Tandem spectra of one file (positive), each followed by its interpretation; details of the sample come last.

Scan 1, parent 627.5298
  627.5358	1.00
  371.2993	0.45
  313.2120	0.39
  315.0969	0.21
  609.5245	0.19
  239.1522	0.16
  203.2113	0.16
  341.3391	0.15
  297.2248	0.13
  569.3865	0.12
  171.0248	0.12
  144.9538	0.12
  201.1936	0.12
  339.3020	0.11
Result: Tentative composition C41H71O4+. Some main peaks are unassigned, so the spectrum may be mixed. Elutes at 2947 s.

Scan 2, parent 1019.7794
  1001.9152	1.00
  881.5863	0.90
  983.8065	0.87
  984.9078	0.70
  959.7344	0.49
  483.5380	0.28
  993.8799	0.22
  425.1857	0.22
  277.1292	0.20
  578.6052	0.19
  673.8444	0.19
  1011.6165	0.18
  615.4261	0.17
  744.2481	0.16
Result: Tentative composition C59H107N2O11+. Another ion of the same compound would help confirm this. Some main peaks are unassigned, so the spectrum may be mixed. Elutes at 2960 s.

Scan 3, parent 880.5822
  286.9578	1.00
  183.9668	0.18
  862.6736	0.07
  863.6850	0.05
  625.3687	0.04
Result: Tentatively the lipid PI 36:2 (C45H83O13P, [M+NH4]+). Another ion of the same compound would help confirm this. (p = 0.67). Elutes at 2971 s.
Peak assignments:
  625.3687 C30H58O11P+

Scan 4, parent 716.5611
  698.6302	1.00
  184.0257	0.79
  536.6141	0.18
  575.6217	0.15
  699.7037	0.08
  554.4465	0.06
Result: Tentative composition C40H78NO9+. A better scan would help confirm this. Some main peaks are unassigned, so the spectrum may be mixed. Elutes at 3075 s.

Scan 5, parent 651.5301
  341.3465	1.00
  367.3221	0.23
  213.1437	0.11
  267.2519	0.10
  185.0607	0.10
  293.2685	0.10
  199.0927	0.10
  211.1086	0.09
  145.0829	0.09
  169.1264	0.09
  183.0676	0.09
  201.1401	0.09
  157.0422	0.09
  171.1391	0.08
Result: Composition C43H71O4+; not identified further. A better scan would help confirm this. Some main peaks are unassigned, so the spectrum may be mixed. Elutes at 2976 s.

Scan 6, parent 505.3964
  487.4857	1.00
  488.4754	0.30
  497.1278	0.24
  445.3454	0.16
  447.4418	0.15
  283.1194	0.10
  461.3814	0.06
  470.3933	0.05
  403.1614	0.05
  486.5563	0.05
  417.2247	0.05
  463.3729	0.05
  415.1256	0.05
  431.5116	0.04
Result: Likely siloxane background ion. A better scan would help confirm this. (p = 0.93). Elutes at 2950 s.

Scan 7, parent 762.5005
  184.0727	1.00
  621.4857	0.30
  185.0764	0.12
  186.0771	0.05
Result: Tentative composition C41H74NNaO8P+. (p = 0.78). Elutes at 2973 s.

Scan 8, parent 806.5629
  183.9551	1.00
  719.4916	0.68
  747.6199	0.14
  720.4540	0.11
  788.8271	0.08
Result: Tentative composition C46H81NO8P+. A better scan would help confirm this. (p = 0.68). Elutes at 3006 s.

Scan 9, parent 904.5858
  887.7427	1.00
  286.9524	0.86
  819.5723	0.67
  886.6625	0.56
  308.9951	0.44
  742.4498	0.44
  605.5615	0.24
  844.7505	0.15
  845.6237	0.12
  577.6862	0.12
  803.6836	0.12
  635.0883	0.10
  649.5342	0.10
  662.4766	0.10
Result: Tentative composition C47H87NO13P+. Elutes at 2953 s.

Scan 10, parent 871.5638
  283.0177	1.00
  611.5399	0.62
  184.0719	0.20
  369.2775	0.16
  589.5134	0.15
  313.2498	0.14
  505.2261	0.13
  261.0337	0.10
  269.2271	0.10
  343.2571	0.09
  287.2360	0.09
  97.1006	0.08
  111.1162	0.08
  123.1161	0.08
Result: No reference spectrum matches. Formula: undetermined. By mass alone: 123.1161 C9H15+, 111.1162 C8H15+, 97.1006 C7H13+. Elutes at 2933 s.

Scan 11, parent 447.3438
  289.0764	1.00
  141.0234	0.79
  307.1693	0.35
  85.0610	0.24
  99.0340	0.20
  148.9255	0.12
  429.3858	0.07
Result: Tentative composition C28H47O4+. Some main peaks are unassigned, so the spectrum may be mixed. Elutes at 2991 s.

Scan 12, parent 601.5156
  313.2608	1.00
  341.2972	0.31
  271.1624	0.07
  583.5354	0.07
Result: Tentative composition C39H69O4+. A better scan would help confirm this. Some main peaks are unassigned, so the spectrum may be mixed. Elutes at 2948 s.

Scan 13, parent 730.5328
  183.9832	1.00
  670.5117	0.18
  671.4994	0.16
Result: Tentative composition C40H77NO8P+. A better scan would help confirm this. Some main peaks are unassigned, so the spectrum may be mixed. Elutes at 3066 s.

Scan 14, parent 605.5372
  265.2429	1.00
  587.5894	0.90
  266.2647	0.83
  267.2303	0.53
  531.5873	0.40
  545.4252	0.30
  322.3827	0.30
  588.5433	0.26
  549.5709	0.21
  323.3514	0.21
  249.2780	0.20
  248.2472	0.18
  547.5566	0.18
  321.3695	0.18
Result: Tentative composition C39H71O4+. The selected precursor is its M+2 isotope peak. Elutes at 2998 s.

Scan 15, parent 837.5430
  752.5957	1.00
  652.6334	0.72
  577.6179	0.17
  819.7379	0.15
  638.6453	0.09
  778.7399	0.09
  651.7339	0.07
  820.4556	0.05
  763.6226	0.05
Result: Tentative composition C43H82O13P+. Another ion of the same compound would help confirm this. Some main peaks are unassigned, so the spectrum may be mixed. Elutes at 2931 s.

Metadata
Organism: Homo sapiens
Instrument: LTQ Orbitrap Velos
Time: 0 hours
Treatment: MERS-CoV delta35 mutant infection
Method: lipidomics, positive mode
Material: Calu-3 2B4 cells
Project: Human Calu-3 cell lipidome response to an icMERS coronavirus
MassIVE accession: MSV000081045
